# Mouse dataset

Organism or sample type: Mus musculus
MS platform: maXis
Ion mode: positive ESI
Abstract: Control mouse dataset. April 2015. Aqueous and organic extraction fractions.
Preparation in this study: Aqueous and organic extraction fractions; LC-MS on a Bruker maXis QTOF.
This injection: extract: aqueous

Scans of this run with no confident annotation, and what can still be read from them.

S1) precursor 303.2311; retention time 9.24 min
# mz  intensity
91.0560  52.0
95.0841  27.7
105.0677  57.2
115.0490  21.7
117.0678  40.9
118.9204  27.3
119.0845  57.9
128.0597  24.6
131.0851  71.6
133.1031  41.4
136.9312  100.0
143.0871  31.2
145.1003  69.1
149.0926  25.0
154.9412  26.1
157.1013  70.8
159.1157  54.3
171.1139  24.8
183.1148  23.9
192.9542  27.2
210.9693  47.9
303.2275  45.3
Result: The ion is C20H31O2+. Some main peaks are unassigned, so the spectrum may be mixed.

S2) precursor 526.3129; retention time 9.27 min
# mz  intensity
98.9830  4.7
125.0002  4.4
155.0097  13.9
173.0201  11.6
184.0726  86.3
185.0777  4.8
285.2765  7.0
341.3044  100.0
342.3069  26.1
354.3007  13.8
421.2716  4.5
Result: Tentatively the lipid LPS 18:0 (C24H48NO9P, [M+H]+).
Peaks:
- 98.9830 H4O4P+
- 125.0002 C2H6O4P+
- 155.0097 C3H8O5P+
- 173.0201 C3H10O6P+
- 184.0726 C5H15NO4P+
- 285.2765 C18H37O2+
- 341.3044 C21H41O3+
- 354.3007 C21H40NO3+
- 421.2716 C21H42O6P+

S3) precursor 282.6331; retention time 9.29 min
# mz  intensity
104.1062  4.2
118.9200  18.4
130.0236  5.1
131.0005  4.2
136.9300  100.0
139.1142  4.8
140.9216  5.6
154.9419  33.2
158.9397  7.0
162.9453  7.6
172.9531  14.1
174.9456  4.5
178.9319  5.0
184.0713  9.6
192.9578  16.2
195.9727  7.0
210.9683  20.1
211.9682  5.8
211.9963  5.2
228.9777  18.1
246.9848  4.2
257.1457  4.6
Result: Reads as inorganic or metal-containing ion.

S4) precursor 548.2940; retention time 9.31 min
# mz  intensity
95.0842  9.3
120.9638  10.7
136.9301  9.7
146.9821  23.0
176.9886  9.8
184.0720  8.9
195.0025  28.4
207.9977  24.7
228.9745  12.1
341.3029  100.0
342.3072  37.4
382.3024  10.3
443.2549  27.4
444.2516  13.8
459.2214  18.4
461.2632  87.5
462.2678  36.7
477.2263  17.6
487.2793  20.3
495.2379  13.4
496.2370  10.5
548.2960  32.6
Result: Tentatively the lipid LPS 18:0 (C24H48NO9P, [M+Na]+).
Peaks:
- 95.0842 C7H11+
- 146.9821 C2H5NaO4P+
- 195.0025 C3H9NaO6P+
- 207.9977 C3H8NNaO6P+
- 341.3029 C21H41O3+
- 444.2516 C22H39NO6P+
- 487.2793 C23H45NaO7P+ loss of CH3NO2
- 548.2960 precursor

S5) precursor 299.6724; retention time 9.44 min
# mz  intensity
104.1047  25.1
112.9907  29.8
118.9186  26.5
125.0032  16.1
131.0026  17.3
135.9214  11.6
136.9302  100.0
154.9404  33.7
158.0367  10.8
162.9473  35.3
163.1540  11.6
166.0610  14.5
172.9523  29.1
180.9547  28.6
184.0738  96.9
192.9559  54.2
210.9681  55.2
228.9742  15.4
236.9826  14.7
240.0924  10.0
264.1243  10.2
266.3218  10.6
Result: Reads as inorganic or metal-containing ion.

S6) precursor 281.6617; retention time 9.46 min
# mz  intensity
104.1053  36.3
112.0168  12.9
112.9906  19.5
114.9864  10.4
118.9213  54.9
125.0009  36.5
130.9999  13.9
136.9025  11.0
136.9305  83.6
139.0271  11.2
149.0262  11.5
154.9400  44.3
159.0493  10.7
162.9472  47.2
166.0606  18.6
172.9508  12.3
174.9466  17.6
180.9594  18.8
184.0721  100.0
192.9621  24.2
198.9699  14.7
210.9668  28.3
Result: Reads as inorganic or metal-containing ion.

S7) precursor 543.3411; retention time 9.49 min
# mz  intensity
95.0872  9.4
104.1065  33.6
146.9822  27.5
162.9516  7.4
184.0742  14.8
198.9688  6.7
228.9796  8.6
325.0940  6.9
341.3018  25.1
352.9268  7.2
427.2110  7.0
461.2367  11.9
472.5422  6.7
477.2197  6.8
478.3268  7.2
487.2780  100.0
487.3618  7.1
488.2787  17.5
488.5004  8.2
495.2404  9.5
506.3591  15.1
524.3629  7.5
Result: Tentatively the lipid LPS 18:0 (C24H48NO9P, [M+NH4]+). Another ion of the same compound would help confirm this.
Peaks:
- 104.1065 C5H14NO+
- 184.0742 C12H10NO+
- 341.3018 C21H41O3+
- 427.2110 C18H36O9P+
- 487.2780 C20H44N2O9P+ loss of C4H8

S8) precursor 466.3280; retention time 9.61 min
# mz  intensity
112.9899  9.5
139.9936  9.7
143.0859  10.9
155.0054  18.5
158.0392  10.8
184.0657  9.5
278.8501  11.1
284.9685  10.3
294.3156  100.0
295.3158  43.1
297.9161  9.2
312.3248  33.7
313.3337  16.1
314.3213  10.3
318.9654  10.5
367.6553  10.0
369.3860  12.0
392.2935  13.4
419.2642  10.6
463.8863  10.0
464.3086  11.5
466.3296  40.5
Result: Tentatively the lipid LPE O-18:1 (C23H48NO6P, [M+H]+).
Peaks:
- 143.0859 C11H11+
- 294.3156 C20H40N+
- 312.3248 C20H42NO+
- 392.2935 C20H43NO4P+ loss of C3H6O2
- 466.3296 precursor

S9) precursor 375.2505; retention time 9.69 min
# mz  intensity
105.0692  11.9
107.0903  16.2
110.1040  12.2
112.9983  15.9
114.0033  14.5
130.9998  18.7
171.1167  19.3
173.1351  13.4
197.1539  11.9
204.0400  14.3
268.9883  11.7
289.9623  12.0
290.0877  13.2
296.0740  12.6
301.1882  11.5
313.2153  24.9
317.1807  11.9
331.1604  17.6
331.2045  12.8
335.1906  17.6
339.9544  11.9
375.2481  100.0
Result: Tentative composition C21H36NaO4+. Another ion of the same compound would help confirm this. Some main peaks are unassigned, so the spectrum may be mixed.

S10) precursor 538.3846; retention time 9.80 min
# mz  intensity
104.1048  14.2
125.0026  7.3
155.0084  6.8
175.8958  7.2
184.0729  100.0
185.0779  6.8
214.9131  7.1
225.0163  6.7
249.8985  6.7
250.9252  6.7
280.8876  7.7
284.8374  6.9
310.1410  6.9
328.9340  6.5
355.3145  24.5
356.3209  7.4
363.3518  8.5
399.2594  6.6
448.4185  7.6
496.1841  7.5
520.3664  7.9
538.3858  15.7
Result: Tentatively the lipid LPC 19:0 (C27H56NO7P, [M+H]+).
Peaks:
- 184.0729 C5H15NO4P+
- 310.1410 C12H25NO6P+
- 538.3858 precursor

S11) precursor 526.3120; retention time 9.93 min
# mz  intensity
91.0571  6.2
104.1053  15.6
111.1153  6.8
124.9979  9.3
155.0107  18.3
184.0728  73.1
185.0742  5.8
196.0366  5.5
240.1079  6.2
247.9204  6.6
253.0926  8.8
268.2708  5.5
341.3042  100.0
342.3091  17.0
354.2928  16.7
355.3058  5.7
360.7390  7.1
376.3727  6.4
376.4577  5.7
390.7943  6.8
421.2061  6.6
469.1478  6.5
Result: Likely the lipid LPS 18:0 (C24H48NO9P, [M+H]+).
Peaks:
- 111.1153 C8H15+
- 155.0107 C3H8O5P+
- 184.0728 C5H15NO4P+
- 196.0366 C5H11NO5P+
- 341.3042 C21H41O3+

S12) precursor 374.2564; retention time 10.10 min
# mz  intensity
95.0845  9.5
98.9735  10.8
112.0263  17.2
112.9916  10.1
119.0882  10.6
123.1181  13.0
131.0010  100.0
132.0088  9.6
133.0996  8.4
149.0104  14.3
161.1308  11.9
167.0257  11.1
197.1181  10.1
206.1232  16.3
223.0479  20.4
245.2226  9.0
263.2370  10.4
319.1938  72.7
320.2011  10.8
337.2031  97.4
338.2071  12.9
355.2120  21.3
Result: Not annotated.

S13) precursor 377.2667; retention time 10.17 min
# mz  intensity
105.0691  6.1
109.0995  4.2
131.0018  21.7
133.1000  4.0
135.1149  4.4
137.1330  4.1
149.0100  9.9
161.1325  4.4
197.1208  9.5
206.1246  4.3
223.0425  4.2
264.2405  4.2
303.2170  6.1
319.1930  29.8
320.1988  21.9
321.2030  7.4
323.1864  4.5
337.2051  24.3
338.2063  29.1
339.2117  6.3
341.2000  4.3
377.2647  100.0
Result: Tentative composition C23H37O4+. This scan alone may not settle the call.

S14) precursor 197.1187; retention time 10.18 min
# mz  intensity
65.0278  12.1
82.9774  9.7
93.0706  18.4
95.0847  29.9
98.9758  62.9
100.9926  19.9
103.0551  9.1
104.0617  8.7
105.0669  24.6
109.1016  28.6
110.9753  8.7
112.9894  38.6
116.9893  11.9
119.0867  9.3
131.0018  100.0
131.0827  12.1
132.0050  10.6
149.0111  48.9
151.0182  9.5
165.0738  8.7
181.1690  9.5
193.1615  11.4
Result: Likely calcium adduct ion: CaC8H19N3+.

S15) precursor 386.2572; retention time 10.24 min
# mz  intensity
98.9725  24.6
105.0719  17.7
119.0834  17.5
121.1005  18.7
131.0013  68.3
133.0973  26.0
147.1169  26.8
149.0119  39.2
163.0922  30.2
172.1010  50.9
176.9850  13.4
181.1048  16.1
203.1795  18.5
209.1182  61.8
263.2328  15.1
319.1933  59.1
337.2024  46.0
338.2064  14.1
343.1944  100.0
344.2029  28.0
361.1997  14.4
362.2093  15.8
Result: Fragments with one fitting formula: 147.1169 C11H15+, 121.1005 C9H13+.

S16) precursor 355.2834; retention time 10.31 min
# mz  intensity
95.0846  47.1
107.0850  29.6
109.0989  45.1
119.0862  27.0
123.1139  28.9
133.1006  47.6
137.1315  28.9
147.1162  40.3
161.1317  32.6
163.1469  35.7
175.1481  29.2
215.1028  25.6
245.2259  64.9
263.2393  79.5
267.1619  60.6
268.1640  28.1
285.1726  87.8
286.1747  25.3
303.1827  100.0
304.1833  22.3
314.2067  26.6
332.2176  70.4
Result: The ion is C21H39O4+. Some main peaks are unassigned, so the spectrum may be mixed.

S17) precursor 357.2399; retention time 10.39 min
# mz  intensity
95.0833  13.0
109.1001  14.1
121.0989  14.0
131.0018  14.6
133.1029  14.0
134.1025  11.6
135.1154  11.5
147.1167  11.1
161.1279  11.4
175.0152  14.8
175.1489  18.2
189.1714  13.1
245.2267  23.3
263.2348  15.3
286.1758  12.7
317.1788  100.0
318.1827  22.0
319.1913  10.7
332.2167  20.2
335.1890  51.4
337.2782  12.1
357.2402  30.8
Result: Fragments with one fitting formula: 147.1167 C11H15+.

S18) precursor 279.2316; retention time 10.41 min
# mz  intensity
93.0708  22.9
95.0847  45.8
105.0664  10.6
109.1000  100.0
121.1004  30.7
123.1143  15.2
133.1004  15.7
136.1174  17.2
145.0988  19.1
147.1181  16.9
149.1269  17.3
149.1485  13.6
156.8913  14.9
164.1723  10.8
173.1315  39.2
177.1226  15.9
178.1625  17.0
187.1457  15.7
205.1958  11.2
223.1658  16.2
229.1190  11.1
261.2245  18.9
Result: The ion is C18H31O2+.

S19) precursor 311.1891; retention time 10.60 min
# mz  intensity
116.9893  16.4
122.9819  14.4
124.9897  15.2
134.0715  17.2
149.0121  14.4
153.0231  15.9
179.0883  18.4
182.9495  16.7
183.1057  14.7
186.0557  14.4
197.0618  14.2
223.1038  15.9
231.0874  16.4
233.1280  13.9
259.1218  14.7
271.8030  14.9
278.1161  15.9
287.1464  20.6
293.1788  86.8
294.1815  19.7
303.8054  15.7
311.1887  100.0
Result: Neutral losses: H2O to 293.1788.

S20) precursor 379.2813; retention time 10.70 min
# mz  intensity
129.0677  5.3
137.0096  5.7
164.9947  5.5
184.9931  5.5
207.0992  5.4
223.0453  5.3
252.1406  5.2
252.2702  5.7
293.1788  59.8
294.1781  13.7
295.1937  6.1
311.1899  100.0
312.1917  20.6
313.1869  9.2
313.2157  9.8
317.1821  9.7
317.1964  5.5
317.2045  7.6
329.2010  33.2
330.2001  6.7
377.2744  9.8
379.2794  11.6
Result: Tentative composition C23H39O4+. This scan alone may not settle the call. Some main peaks are unassigned, so the spectrum may be mixed.

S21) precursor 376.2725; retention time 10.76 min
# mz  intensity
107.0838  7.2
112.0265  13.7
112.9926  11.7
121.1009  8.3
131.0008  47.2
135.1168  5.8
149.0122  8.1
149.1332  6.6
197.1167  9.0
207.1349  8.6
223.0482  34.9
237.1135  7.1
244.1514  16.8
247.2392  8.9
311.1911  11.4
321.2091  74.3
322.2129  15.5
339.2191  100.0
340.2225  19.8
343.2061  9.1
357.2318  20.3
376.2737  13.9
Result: Fragments with one fitting formula: 149.1332 C11H17+, 135.1168 C10H15+, 121.1009 C9H13+.

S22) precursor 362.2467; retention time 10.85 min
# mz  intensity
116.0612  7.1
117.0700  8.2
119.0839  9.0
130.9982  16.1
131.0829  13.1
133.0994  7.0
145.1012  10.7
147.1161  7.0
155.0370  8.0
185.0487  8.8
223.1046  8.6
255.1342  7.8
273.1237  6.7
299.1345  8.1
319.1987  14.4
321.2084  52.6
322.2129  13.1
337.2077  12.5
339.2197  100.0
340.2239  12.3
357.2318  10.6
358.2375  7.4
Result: Fragments with one fitting formula: 147.1161 C11H15+, 145.1012 C11H13+, 117.0700 C9H9+.
